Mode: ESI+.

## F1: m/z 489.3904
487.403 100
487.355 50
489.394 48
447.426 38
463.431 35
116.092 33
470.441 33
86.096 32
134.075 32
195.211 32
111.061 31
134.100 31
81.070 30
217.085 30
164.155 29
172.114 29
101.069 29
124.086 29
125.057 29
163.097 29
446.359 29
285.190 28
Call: Fragments with one fitting formula: 124.086 C6H10N3+, 86.096 C5H12N+, 81.070 C6H9+. Possible markers: 86.096 (leucine or isoleucine immonium). Formula: undetermined. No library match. Retention time: 648 s.

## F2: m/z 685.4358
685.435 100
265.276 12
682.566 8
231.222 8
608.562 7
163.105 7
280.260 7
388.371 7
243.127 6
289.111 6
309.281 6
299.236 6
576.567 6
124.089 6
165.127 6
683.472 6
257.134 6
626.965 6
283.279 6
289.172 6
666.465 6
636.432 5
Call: Ion formula C42H63NaO4P+; adduct and structure open. This ion alone may not settle the call. Retention time: 658 s.

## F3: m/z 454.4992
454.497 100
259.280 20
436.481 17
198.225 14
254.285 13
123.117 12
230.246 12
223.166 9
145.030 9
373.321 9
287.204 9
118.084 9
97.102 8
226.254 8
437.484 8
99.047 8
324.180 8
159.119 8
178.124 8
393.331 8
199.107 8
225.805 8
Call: Tentative composition C30H64NO+. This scan alone may not settle the call. Retention time: 589 s.

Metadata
Acquired on: maXis
Run type: blank
Study: WinCF pH Experiments
